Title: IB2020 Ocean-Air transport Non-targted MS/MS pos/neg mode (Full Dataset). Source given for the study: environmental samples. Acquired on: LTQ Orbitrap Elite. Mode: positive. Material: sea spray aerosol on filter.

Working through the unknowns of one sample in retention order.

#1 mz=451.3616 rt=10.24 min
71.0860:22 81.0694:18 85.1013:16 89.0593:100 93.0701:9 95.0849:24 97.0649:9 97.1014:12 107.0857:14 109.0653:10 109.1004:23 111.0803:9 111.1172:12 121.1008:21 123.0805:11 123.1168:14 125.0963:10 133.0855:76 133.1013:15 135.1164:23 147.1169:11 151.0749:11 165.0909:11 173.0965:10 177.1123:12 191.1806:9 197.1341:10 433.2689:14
C24H51O7+; most likely C24H50O7 as [M+H]+. No structure assigned. Likely class: Organooxygen compounds. This scan alone may not settle the call. Estimated probability 0.89.
Fragment ions: 71.0860 C5H11+; 81.0694 C6H9+; 85.1013 C6H13+; 93.0701 C7H9+; 95.0849 C7H11+; 97.0649 C6H9O+; 97.1014 C7H13+; 107.0857 C8H11+; 109.0653 C7H9O+; 109.1004 C8H13+; 111.0803 C7H11O+; 111.1172 C8H15+; 121.1008 C9H13+; 123.0805 C8H11O+; 123.1168 C9H15+; 125.0963 C8H13O+; 133.1013 C10H13+; 135.1164 C10H15+; 147.1169 C11H15+; 151.0749 C9H11O2+; 165.0909 C10H13O2+; 173.0965 C12H13O+
Possible structures for C24H50O7 [M+H]+ (probability): Hexaethylene glycol monododecyl ether, CCCCCCCCCCCCOCCOCCOCCOCCOCCOCCO (0.45); none of these (0.55)

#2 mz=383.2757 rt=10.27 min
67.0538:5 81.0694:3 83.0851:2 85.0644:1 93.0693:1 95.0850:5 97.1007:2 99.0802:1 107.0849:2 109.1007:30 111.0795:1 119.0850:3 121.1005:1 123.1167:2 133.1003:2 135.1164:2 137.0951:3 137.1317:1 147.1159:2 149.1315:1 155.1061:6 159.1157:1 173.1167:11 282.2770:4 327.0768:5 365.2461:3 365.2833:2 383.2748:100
Best ion formula, uncertain: C20H40NaO5+. Estimated probability 0.51.
Fragment ions: 67.0538 C5H7+; 81.0694 C6H9+; 83.0851 C6H11+; 85.0644 C5H9O+; 93.0693 C7H9+; 95.0850 C7H11+; 97.1007 C7H13+; 107.0849 C8H11+; 109.1007 C8H13+; 111.0795 C7H11O+; 119.0850 C9H11+; 121.1005 C9H13+; 123.1167 C9H15+; 133.1003 C10H13+; 135.1164 C10H15+; 137.0951 C9H13O+; 147.1159 C11H15+; 155.1061 C9H15O2+; 159.1157 C12H15+; 173.1167 C9H17O3+; 383.2748 precursor

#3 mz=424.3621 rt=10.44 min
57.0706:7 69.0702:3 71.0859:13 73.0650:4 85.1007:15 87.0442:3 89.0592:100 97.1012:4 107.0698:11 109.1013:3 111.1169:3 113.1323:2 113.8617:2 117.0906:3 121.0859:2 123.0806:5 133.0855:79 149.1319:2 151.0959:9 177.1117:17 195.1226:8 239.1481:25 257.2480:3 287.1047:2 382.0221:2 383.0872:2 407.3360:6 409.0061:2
[M+NH4]+ of C22H46O6; probably Laureth-5, CCCCCCCCCCCCOCCOCCOCCOCCOCCO or a near isomer. Likely class: Organooxygen compounds. Estimated probability 0.80.
Fragment ions: 57.0706 C4H9+; 71.0859 C5H11+; 85.1007 C6H13+; 107.0698 C4H11O3+; 123.0806 C8H11O+; 151.0959 C6H15O4+; 195.1226 C8H19O5+; 239.1481 C10H23O6+; 407.3360 C22H47O6+ (loss of NH3)
Possible structures for C22H46O6 [M+NH4]+ (probability): Laureth-5, CCCCCCCCCCCCOCCOCCOCCOCCOCCO (0.80); none of these (0.20)

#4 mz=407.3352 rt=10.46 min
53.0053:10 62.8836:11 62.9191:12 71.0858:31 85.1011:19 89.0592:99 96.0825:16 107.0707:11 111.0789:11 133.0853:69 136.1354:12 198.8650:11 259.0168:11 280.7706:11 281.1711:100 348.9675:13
Best ion formula, uncertain: C22H47O6+. Likely class: Organooxygen compounds. Estimated probability 0.86.
Fragment ions: 71.0858 C5H11+; 85.1011 C6H13+; 107.0707 C4H11O3+

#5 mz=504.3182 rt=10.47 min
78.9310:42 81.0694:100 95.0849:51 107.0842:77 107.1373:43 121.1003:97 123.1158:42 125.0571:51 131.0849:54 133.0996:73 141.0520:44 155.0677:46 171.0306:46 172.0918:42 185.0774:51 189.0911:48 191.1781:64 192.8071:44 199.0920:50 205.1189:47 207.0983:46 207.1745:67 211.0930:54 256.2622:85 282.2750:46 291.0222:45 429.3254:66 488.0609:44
Reads as siloxane background ion. This scan alone may not settle the call. Estimated probability 0.93.

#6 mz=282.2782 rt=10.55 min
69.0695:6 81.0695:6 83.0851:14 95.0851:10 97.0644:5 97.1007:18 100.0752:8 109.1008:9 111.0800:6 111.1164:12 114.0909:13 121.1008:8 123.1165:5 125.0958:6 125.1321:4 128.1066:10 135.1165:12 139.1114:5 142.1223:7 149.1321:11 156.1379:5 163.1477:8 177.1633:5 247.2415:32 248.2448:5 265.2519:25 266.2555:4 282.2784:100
A weak lead: FA 18:1 amide, C18H35NO, [M+H]+. Estimated probability 0.56.
Fragment ions: 69.0695 C5H9+; 81.0695 C6H9+; 83.0851 C6H11+; 95.0851 C7H11+; 97.0644 C6H9O+; 97.1007 C7H13+; 100.0752 C5H10NO+; 109.1008 C8H13+; 111.0800 C7H11O+; 111.1164 C8H15+; 114.0909 C6H12NO+; 121.1008 C9H13+; 123.1165 C9H15+; 125.0958 C8H13O+; 125.1321 C9H17+; 128.1066 C7H14NO+; 135.1165 C10H15+; 139.1114 C9H15O+; 142.1223 C8H16NO+; 149.1321 C11H17+; 156.1379 C9H18NO+; 247.2415 C18H31+ (loss of H2O + NH3); 265.2519 C18H33O+ (loss of NH3); 282.2784 precursor

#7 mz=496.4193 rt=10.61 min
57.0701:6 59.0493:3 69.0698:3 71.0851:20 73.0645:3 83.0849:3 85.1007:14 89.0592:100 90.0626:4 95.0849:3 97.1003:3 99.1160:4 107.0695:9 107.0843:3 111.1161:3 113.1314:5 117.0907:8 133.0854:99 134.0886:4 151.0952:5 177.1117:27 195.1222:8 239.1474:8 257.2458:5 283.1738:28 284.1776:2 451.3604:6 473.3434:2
C26H58NO7+; most likely C26H54O7 as [M+NH4]+. No structure assigned. Estimated probability 0.87.
Fragment ions: 57.0701 C4H9+; 71.0851 C5H11+; 85.1007 C6H13+; 107.0695 C4H11O3+; 113.1314 C8H17+; 117.0907 C6H13O2+; 151.0952 C6H15O4+; 195.1222 C8H19O5+; 239.1474 C10H23O6+; 257.2458 C16H33O2+; 283.1738 C12H27O7+; 451.3604 C24H51O7+ (loss of C2H7N)
Possible structures for C26H54O7 [M+NH4]+ (probability): 3,6,9,12,15,18-Hexaoxadotriacontan-1-ol, CCCCCCCCCCCCCCOCCOCCOCCOCCOCCOCCO (0.30); CCCCCCCCCCCCC(C)OCCOCCOCCOCCOCCOCCO (in silico) (0.07); none of these (0.63)

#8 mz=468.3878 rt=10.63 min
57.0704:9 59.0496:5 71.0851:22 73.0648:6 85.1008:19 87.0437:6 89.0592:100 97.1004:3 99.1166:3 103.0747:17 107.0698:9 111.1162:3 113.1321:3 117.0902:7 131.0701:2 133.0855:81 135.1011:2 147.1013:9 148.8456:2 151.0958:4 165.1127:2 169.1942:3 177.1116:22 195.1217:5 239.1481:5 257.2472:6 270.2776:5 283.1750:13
[M+NH4]+ of C24H50O7; a weak lead is Hexaethylene glycol monododecyl ether, CCCCCCCCCCCCOCCOCCOCCOCCOCCOCCO or something close to it. Likely class: Organooxygen compounds. Estimated probability 0.51.
Fragment ions: 57.0704 C4H9+; 59.0496 C3H7O+; 71.0851 C5H11+; 73.0648 C4H9O+; 85.1008 C6H13+; 87.0437 C4H7O2+; 103.0747 C5H11O2+; 107.0698 C4H11O3+; 117.0902 C6H13O2+; 147.1013 C7H15O3+; 195.1217 C8H19O5+; 239.1481 C10H23O6+; 257.2472 C16H33O2+; 283.1750 C12H27O7+
Possible structures for C24H50O7 [M+NH4]+ (probability): Hexaethylene glycol monododecyl ether, CCCCCCCCCCCCOCCOCCOCCOCCOCCOCCO (0.44); CCCCCCCCCCC(C)OCCOCCOCCOCCOCCOCCO (in silico) (0.03); none of these (0.53)
